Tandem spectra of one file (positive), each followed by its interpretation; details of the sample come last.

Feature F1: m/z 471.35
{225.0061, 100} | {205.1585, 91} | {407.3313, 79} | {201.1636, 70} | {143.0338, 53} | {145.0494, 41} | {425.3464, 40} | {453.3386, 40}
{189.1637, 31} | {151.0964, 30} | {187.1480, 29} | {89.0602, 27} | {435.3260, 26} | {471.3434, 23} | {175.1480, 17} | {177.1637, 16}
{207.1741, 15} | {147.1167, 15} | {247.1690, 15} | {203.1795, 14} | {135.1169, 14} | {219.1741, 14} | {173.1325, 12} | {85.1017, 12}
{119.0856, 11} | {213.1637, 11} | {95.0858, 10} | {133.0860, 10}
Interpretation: Fragments with one fitting formula: 173.1325 C13H17+, 147.1167 C11H15+, 135.1169 C10H15+, 133.0860 C6H13O3+, 119.0856 C9H11+, 95.0858 C7H11+, 89.0602 C4H9O2+, 85.1017 C6H13+. Formula: undetermined. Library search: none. Retention 352 s.

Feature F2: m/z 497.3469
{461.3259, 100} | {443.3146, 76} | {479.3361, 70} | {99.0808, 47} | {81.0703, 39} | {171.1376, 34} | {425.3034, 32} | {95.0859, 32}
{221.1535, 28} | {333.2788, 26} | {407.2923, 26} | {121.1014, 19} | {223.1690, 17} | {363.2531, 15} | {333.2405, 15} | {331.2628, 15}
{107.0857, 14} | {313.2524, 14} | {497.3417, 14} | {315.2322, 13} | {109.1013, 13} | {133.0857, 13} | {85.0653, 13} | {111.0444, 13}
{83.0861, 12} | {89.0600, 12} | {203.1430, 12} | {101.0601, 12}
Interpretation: Fragments with one fitting formula: 133.0857 C6H13O3+, 121.1014 C9H13+, 111.0444 C6H7O2+, 109.1013 C8H13+, 107.0857 C8H11+, 101.0601 C5H9O2+, 99.0808 C6H11O+, 95.0859 C7H11+, 89.0600 C4H9O2+, 85.0653 C5H9O+, 83.0861 C6H11+, 81.0703 C6H9+. Formula: undetermined. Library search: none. Retention 348 s.

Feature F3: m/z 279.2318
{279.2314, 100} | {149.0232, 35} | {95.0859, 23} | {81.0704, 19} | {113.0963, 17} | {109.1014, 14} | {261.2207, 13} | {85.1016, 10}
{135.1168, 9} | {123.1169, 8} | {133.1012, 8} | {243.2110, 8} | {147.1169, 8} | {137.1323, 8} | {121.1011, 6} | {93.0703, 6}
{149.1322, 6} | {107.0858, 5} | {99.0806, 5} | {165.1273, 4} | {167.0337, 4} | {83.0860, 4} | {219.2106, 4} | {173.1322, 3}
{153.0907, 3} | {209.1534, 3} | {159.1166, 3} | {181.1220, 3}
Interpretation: Fragments with one fitting formula: 165.1273 C11H17O+, 149.1322 C11H17+, 147.1169 C11H15+, 137.1323 C10H17+, 135.1168 C10H15+, 133.1012 C10H13+, 123.1169 C9H15+, 121.1011 C9H13+, 113.0963 C7H13O+, 109.1014 C8H13+, 107.0858 C8H11+, 99.0806 C6H11O+, 95.0859 C7H11+, 93.0703 C7H9+, 85.1016 C6H13+, 83.0860 C6H11+, 81.0704 C6H9+. Formula: undetermined. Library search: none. Retention 355 s.

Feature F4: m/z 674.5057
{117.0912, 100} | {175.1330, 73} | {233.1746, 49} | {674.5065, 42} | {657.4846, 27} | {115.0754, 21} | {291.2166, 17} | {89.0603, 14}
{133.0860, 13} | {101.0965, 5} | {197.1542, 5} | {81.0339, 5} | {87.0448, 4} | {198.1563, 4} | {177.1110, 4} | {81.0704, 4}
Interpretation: Fragments with one fitting formula: 133.0860 C6H13O3+, 117.0912 C6H13O2+, 115.0754 C6H11O2+, 101.0965 C6H13O+, 89.0603 C4H9O2+. Formula: undetermined. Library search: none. Retention 362 s.

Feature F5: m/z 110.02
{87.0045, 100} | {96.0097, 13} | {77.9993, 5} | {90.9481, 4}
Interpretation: Probably not a sample metabolite as such: magnesium adduct ion, MgC2H4N3O+. Confidence 0.92. Retention 347 s.

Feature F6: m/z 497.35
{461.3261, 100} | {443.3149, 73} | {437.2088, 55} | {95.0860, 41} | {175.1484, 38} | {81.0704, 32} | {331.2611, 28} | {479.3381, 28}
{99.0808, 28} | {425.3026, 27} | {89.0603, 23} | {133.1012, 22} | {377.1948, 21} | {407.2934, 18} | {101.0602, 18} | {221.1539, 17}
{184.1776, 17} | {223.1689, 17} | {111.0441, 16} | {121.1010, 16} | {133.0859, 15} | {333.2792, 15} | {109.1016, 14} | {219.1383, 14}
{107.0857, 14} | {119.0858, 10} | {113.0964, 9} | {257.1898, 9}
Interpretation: Fragments with one fitting formula: 133.1012 C10H13+, 133.0859 C6H13O3+, 121.1010 C9H13+, 119.0858 C9H11+, 113.0964 C7H13O+, 111.0441 C6H7O2+, 109.1016 C8H13+, 107.0857 C8H11+, 101.0602 C5H9O2+, 99.0808 C6H11O+, 95.0860 C7H11+, 89.0603 C4H9O2+, 81.0704 C6H9+. Formula: undetermined. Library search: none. Retention 365 s.

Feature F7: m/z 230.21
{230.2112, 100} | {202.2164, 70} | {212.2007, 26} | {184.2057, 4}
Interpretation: Formula: undetermined. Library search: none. Retention 351 s.

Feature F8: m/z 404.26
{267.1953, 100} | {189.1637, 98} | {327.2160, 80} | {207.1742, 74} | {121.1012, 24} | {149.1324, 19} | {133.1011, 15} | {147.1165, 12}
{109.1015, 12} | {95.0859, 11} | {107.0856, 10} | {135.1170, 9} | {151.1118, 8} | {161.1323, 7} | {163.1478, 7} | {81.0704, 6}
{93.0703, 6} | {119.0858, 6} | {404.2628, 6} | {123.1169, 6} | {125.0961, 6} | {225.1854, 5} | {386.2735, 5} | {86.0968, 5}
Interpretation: Fragments with one fitting formula: 163.1478 C12H19+, 161.1323 C12H17+, 151.1118 C10H15O+, 149.1324 C11H17+, 147.1165 C11H15+, 135.1170 C10H15+, 133.1011 C10H13+, 125.0961 C8H13O+, 123.1169 C9H15+, 121.1012 C9H13+, 119.0858 C9H11+, 109.1015 C8H13+, 107.0856 C8H11+, 95.0859 C7H11+, 93.0703 C7H9+, 81.0704 C6H9+. Formula: undetermined. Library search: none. Retention 361 s.

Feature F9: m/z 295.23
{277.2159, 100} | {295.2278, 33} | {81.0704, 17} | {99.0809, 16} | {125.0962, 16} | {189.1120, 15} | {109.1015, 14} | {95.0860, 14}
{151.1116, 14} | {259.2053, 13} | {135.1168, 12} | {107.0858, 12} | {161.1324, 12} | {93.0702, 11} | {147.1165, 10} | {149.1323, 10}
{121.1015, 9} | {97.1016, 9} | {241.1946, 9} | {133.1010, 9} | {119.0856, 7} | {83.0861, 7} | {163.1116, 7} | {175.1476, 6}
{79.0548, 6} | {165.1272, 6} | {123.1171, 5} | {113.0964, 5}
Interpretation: Fragments with one fitting formula: 95.0860 C7H11+, 93.0702 C7H9+, 83.0861 C6H11+, 81.0704 C6H9+, 79.0548 C6H7+. Formula: undetermined. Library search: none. Retention 346 s.

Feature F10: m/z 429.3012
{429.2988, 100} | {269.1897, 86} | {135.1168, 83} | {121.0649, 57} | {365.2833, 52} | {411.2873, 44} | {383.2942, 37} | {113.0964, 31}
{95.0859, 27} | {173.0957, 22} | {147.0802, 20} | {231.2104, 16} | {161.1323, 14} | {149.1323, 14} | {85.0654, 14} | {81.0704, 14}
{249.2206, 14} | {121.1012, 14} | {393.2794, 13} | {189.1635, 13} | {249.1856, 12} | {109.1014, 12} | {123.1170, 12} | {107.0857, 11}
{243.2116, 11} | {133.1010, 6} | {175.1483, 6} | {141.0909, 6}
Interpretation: Fragments with one fitting formula: 161.1323 C12H17+, 149.1323 C11H17+, 141.0909 C8H13O2+, 135.1168 C10H15+, 133.1010 C10H13+, 123.1170 C9H15+, 121.1012 C9H13+, 121.0649 C8H9O+, 113.0964 C7H13O+, 109.1014 C8H13+, 107.0857 C8H11+, 95.0859 C7H11+, 85.0654 C5H9O+, 81.0704 C6H9+. Formula: undetermined. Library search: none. Retention 357 s.

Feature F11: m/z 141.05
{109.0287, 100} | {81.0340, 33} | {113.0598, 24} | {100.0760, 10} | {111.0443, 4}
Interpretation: Formula: undetermined. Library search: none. Retention 350 s.

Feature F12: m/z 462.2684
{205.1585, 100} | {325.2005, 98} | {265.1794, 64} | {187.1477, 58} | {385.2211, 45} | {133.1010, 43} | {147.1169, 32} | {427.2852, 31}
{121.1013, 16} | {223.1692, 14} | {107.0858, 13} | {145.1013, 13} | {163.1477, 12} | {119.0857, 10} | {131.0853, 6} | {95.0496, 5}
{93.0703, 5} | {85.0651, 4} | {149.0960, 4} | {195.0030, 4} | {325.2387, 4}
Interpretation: Fragments with one fitting formula: 163.1477 C12H19+, 147.1169 C11H15+, 145.1013 C11H13+, 133.1010 C10H13+, 131.0853 C10H11+, 121.1013 C9H13+, 119.0857 C9H11+, 107.0858 C8H11+, 95.0496 C6H7O+. Formula: undetermined. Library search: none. Retention 348 s.

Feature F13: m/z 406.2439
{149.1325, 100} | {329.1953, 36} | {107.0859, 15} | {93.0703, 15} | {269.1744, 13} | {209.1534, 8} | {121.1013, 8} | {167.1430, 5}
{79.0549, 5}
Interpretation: Fragments with one fitting formula: 167.1430 C11H19O+, 149.1325 C11H17+, 121.1013 C9H13+, 107.0859 C8H11+, 93.0703 C7H9+. Formula: undetermined. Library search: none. Retention 366 s.

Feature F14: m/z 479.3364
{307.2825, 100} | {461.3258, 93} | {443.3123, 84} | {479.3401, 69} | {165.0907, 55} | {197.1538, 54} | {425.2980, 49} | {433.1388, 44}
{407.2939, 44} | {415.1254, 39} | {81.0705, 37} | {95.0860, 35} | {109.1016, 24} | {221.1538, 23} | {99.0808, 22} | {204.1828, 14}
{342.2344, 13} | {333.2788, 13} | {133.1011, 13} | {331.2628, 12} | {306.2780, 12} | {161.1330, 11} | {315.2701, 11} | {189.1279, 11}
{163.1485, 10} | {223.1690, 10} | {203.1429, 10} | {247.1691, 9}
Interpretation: Fragments with one fitting formula: 163.1485 C12H19+, 161.1330 C12H17+, 133.1011 C10H13+, 109.1016 C8H13+, 99.0808 C6H11O+, 95.0860 C7H11+, 81.0705 C6H9+. Formula: undetermined. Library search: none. Retention 362 s.

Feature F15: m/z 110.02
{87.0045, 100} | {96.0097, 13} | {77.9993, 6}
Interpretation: Probably not a sample metabolite as such: magnesium adduct ion, MgC2H4N3O+. Confidence 0.92. Retention 360 s.

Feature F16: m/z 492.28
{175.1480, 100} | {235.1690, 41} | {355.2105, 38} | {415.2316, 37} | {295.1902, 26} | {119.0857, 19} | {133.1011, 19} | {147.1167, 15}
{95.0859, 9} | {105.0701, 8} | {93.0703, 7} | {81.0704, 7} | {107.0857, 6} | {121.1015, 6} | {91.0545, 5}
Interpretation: Fragments with one fitting formula: 147.1167 C11H15+, 133.1011 C10H13+, 121.1015 C9H13+, 119.0857 C9H11+, 107.0857 C8H11+, 105.0701 C8H9+, 95.0859 C7H11+, 93.0703 C7H9+, 91.0545 C7H7+, 81.0704 C6H9+. Formula: undetermined. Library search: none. Retention 360 s.

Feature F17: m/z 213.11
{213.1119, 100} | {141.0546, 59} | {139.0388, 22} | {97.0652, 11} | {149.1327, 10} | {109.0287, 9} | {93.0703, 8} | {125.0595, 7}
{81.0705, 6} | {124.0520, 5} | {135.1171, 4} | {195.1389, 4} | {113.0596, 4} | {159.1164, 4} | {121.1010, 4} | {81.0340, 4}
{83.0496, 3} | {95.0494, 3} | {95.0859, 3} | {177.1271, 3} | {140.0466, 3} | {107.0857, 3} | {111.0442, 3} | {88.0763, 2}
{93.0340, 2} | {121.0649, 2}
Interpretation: Fragments with one fitting formula: 141.0546 C7H9O3+, 139.0388 C7H7O3+, 125.0595 C7H9O2+, 121.1010 C9H13+. Formula: undetermined. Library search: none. Retention 356 s.

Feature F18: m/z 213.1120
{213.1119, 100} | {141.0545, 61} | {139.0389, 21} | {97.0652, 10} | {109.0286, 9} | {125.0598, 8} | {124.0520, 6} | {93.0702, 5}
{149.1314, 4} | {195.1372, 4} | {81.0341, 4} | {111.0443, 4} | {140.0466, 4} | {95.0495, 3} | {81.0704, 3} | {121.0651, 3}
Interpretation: Fragments with one fitting formula: 141.0545 C7H9O3+, 139.0389 C7H7O3+, 125.0598 C7H9O2+, 111.0443 C6H7O2+, 109.0286 C6H5O2+, 97.0652 C6H9O+, 95.0495 C6H7O+, 93.0702 C7H9+, 81.0341 C5H5O+. Formula: undetermined. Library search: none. Retention 349 s.

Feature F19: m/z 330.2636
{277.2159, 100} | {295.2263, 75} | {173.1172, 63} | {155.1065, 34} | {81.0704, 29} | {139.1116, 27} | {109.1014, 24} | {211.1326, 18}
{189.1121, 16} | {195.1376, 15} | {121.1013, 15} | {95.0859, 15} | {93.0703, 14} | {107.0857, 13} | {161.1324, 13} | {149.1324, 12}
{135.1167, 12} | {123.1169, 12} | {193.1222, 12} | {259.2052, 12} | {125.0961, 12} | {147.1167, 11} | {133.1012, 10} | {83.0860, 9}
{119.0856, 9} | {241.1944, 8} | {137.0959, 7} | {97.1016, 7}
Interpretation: Fragments with one fitting formula: 173.1172 C9H17O3+, 155.1065 C9H15O2+, 139.1116 C9H15O+, 125.0961 C8H13O+, 123.1169 C9H15+, 121.1013 C9H13+, 119.0856 C9H11+, 109.1014 C8H13+, 107.0857 C8H11+, 97.1016 C7H13+, 95.0859 C7H11+, 93.0703 C7H9+, 83.0860 C6H11+, 81.0704 C6H9+. Formula: undetermined. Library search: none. Retention 355 s.

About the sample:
Organism: Homo sapiens
MS platform: Q Exactive
Study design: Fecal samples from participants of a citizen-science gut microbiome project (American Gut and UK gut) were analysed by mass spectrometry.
This injection: material: feces; method: Q Exactive
Dataset: AMG SeedGrant
